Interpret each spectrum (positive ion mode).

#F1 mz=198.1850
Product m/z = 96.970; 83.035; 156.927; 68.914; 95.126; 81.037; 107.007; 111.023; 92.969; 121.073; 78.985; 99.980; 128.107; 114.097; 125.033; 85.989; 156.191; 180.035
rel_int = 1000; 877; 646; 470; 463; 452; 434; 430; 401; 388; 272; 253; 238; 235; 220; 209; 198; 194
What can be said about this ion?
Ion formula probably C12H24NO+. This scan alone may not settle the call. Much of the strong signal is not assigned to this ion. The spectrum may be mixed. It comes off at 634 s. Collision energy 35.

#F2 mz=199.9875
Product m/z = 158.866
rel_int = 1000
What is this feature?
Reads as inorganic or metal-containing ion. This scan alone may not settle the call. It comes off at 635 s. Collision energy 35.

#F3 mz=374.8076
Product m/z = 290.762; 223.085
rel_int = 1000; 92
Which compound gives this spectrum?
Reads as inorganic or metal-containing ion. It comes off at 636 s. Collision energy 35.

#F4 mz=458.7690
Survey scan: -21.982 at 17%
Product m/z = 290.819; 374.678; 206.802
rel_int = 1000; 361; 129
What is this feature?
Reads as inorganic or metal-containing ion. It comes off at 637 s. Collision energy 35.

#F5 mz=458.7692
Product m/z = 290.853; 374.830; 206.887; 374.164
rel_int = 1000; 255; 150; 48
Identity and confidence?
Reads as inorganic or metal-containing ion. It comes off at 638 s. Collision energy 35.

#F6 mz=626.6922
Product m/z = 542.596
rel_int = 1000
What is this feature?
Reads as inorganic or metal-containing ion. It comes off at 639 s. Collision energy 35.

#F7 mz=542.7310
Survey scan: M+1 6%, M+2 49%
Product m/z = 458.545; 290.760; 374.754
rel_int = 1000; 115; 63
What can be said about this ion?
Reads as inorganic or metal-containing ion. It comes off at 640 s. Collision energy 35.

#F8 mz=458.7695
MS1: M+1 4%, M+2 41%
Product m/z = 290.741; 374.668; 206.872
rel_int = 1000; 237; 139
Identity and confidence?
Reads as inorganic or metal-containing ion. This scan alone may not settle the call. It comes off at 640 s. Collision energy 35.

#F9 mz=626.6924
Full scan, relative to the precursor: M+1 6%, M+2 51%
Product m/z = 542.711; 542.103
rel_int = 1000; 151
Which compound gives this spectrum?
Reads as inorganic or metal-containing ion. It comes off at 641 s. Collision energy 35.

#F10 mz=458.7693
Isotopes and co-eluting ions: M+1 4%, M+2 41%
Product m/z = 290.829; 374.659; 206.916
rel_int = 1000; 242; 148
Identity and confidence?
Reads as inorganic or metal-containing ion. This scan alone may not settle the call. It comes off at 642 s. Collision energy 35.

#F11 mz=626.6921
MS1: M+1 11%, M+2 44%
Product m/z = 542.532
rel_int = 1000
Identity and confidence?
Reads as inorganic or metal-containing ion. This scan alone may not settle the call. It comes off at 642 s. Collision energy 35.

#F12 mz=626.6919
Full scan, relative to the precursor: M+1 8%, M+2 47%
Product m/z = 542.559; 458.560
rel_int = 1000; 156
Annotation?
Reads as inorganic or metal-containing ion. It comes off at 644 s. Collision energy 35.

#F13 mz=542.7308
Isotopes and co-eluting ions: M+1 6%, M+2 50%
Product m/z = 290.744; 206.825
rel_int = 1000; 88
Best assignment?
Reads as inorganic or metal-containing ion. It comes off at 645 s. Collision energy 35.

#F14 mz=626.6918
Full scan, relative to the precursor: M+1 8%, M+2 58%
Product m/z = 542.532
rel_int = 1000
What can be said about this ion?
Reads as inorganic or metal-containing ion. This scan alone may not settle the call. It comes off at 645 s. Collision energy 35.

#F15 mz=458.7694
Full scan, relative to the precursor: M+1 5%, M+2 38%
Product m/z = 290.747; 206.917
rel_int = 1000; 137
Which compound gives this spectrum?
Reads as inorganic or metal-containing ion. It comes off at 648 s. Collision energy 35.

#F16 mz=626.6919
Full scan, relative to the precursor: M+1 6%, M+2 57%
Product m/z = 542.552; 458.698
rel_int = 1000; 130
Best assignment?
Reads as inorganic or metal-containing ion. It comes off at 650 s. Collision energy 35.

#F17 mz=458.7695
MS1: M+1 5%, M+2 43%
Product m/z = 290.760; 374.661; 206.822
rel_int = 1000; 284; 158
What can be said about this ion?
Reads as inorganic or metal-containing ion. It comes off at 651 s. Collision energy 35.

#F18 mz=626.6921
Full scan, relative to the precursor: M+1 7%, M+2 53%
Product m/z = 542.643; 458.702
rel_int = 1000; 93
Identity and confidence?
Reads as inorganic or metal-containing ion. It comes off at 651 s. Collision energy 35.

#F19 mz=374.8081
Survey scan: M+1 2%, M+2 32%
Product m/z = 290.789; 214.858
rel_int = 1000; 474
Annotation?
Reads as inorganic or metal-containing ion. It comes off at 652 s. Collision energy 35.

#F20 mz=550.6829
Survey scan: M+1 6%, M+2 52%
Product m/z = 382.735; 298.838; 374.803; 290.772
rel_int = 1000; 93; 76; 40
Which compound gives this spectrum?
Reads as inorganic or metal-containing ion. It comes off at 652 s. Collision energy 35.

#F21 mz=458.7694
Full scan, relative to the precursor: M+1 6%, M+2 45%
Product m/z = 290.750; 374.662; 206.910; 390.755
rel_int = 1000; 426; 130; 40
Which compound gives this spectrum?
Reads as inorganic or metal-containing ion. It comes off at 653 s. Collision energy 35.

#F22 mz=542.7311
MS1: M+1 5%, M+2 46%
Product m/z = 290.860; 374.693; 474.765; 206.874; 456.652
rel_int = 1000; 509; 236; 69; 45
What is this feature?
Reads as inorganic or metal-containing ion. It comes off at 653 s. Collision energy 35.

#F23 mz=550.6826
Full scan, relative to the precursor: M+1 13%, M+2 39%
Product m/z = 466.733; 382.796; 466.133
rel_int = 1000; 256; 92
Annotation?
Reads as inorganic or metal-containing ion. It comes off at 654 s. Collision energy 35.

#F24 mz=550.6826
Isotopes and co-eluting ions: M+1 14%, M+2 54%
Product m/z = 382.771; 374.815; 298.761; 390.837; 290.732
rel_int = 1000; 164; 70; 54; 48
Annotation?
Reads as inorganic or metal-containing ion. It comes off at 655 s. Collision energy 35.

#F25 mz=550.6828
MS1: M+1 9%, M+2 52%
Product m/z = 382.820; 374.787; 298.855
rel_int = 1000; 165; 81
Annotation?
Reads as inorganic or metal-containing ion. It comes off at 657 s. Collision energy 35.

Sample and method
Listed for the study as a whole: Petroselinum crispum, blank sample
Acquired on: LTQ-FT (Thermo Fisher Scientific)
This injection: cultivar: Paramount; organism: Petroselinum crispum; treatment: cultivation shelf grown, 34S labeled
Study: LC-MS analysis of parsley
